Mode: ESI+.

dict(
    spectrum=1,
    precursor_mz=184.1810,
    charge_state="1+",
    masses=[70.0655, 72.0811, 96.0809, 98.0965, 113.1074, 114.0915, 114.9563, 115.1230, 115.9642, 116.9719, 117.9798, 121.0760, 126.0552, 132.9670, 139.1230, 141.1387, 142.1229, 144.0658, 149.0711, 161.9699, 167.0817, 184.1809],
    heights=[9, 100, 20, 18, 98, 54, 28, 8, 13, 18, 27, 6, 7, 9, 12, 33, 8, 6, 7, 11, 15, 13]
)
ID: Best ion formula, uncertain: C10H22N3+. Estimated probability 0.56. Retention time: 422 s.
Peak formulas, by exact mass: 70.0655: C4H8N+; 72.0811: C4H10N+; 96.0809: C6H10N+ (loss of C4H12N2); 98.0965: C6H12N+ (loss of C4H10N2); 113.1074: C6H13N2+ (loss of C4H9N); 115.1230: C6H15N2+ (loss of C4H7N); 139.1230: C8H15N2+ (loss of C2H7N); 141.1387: C8H17N2+ (loss of C2H5N); 184.1809: C10H22N3+ (precursor)

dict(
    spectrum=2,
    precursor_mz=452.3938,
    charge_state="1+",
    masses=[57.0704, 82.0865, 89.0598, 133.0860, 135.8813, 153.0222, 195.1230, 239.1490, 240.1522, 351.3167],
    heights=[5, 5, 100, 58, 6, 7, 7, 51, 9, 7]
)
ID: [M+NH4]+ of C24H50O6; probably CCCCCCCCCCCCCCOCCOCCOCCOCCOCCO or a near isomer. Likely class: Organooxygen compounds. Estimated probability 0.73. Retention time: 426 s.
Peak formulas, by exact mass: 57.0704: C4H9+; 195.1230: C8H19O5+; 239.1490: C10H23O6+
Possible structures for C24H50O6 [M+NH4]+ (probability): CCCCCCCCCCCCCCOCCOCCOCCOCCOCCO, p=0.73; none of these, p=0.27

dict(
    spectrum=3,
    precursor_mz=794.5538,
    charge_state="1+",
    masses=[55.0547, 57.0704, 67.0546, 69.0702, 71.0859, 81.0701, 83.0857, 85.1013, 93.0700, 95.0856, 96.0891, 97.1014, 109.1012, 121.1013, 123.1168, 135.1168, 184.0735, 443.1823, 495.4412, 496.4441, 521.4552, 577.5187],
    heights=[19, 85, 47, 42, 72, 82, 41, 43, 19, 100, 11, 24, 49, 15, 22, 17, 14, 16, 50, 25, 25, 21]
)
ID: Low-mass fragments fit 135.1168 C10H15+, 123.1168 C9H15+, 121.1013 C9H13+, 109.1012 C8H13+, 97.1014 C7H13+, 95.0856 C7H11+, 93.0700 C7H9+, 85.1013 C6H13+, 83.0857 C6H11+, 81.0701 C6H9+, 71.0859 C5H11+, 69.0702 C5H9+, 67.0546 C5H7+, 55.0547 C4H7+. Retention time: 429 s.

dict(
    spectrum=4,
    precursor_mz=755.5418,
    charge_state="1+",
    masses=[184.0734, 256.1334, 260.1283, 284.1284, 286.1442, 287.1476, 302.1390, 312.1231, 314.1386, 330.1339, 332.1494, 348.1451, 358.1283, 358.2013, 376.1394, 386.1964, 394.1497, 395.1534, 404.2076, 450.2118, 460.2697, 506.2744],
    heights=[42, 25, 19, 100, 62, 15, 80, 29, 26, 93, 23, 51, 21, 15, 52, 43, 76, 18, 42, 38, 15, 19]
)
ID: Formula candidates: C41H75N2O10+, score 0.55. If C41H75N2O10+: main product ions: 404.2076 C22H30NO6+, 394.1497 C19H24NO8+, 386.1964 C22H28NO5+, 376.1394 C19H22NO7+, 358.2013 C21H28NO4+, 358.1283 C19H20NO6+, 348.1451 C18H22NO6+, 332.1494 C18H22NO5+, 330.1339 C18H20NO5+, 314.1386 C18H20NO4+, 312.1231 C18H18NO4+, 302.1390 C17H20NO4+, 286.1442 C17H20NO3+, 284.1284 C17H18NO3+, 260.1283 C15H18NO3+, 256.1334 C16H18NO2+. Retention time: 430 s.

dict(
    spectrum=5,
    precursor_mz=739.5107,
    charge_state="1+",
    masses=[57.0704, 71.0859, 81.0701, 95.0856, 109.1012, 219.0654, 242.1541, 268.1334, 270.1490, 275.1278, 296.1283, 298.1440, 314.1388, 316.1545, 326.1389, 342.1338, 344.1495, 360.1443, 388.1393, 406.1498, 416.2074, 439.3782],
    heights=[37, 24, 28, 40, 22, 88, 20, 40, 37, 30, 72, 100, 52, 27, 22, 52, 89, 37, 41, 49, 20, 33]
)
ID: Low-mass fragments fit 109.1012 C8H13+, 95.0856 C7H11+, 81.0701 C6H9+, 71.0859 C5H11+, 57.0704 C4H9+. Retention time: 435 s.

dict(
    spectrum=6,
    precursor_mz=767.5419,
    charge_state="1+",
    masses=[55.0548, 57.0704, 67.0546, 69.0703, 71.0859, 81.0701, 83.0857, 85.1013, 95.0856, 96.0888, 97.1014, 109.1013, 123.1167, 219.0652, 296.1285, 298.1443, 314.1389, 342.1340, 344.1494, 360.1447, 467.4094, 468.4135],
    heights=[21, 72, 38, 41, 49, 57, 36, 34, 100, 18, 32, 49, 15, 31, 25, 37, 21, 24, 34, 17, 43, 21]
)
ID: Best ion formula, uncertain: C42H75N2O10+. Another ion of the same compound would help confirm this. Estimated probability 0.55. Retention time: 435 s.
Peak formulas, by exact mass: 55.0548: C4H7+; 57.0704: C4H9+; 67.0546: C5H7+; 69.0703: C5H9+; 71.0859: C5H11+; 81.0701: C6H9+; 83.0857: C6H11+; 85.1013: C6H13+; 95.0856: C7H11+; 97.1014: C7H13+; 109.1013: C8H13+; 123.1167: C9H15+; 219.0652: C12H11O4+; 296.1285: C18H18NO3+; 298.1443: C18H20NO3+; 314.1389: C18H20NO4+; 342.1340: C19H20NO5+; 344.1494: C19H22NO5+; 360.1447: C19H22NO6+; 467.4094: C29H55O4+

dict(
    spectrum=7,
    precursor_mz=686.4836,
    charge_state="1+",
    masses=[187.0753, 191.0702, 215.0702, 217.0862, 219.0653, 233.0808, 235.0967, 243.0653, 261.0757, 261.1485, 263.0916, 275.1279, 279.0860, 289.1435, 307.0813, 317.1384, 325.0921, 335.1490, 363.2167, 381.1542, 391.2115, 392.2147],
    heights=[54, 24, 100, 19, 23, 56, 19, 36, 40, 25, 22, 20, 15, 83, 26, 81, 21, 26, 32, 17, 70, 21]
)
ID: Best ion formula, uncertain: C37H68NO10+. A better scan would help confirm this. Estimated probability 0.71. Retention time: 438 s.
Peak formulas, by exact mass: 187.0753: C12H11O2+; 191.0702: C11H11O3+; 215.0702: C13H11O3+; 217.0862: C13H13O3+; 219.0653: C12H11O4+; 233.0808: C13H13O4+; 235.0967: C13H15O4+; 243.0653: C14H11O4+; 261.0757: C14H13O5+; 261.1485: C16H21O3+; 263.0916: C14H15O5+; 275.1279: C16H19O4+; 279.0860: C14H15O6+; 289.1435: C17H21O4+; 307.0813: C15H15O7+; 317.1384: C18H21O5+; 325.0921: C15H17O8+; 335.1490: C18H23O6+; 363.2167: C21H31O5+

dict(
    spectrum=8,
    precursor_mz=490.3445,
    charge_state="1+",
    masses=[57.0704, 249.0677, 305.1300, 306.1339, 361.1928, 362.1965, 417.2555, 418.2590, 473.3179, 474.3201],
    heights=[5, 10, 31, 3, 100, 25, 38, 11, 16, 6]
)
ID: Best ion formula, uncertain: C29H49NO3P+. Likely class: Benzene and substituted derivatives. A better scan would help confirm this. Estimated probability 0.77. Retention time: 439 s.
Peak formulas, by exact mass: 57.0704: C4H9+; 249.0677: C13H14O3P+; 305.1300: C17H22O3P+; 361.1928: C21H30O3P+; 417.2555: C25H38O3P+ (loss of C4H11N); 473.3179: C29H46O3P+ (loss of NH3)
Possible structures for C29H45O3P [M+NH4]+ (probability): bis(2,4-ditert-butylphenyl) methyl phosphite, COP(Oc1ccc(C(C)(C)C)cc1C(C)(C)C)Oc1ccc(C(C)(C)C)cc1C(C)(C)C, p=0.29; CC(C)(C)c1ccc(OP(C)(=O)Oc2ccc(C(C)(C)C)cc2C(C)(C)C)c(C(C)(C)C)c1, p=0.08; none of these, p=0.63

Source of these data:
Organism: Homo sapiens
Mass spectrometer: Q Exactive
Material: human milk
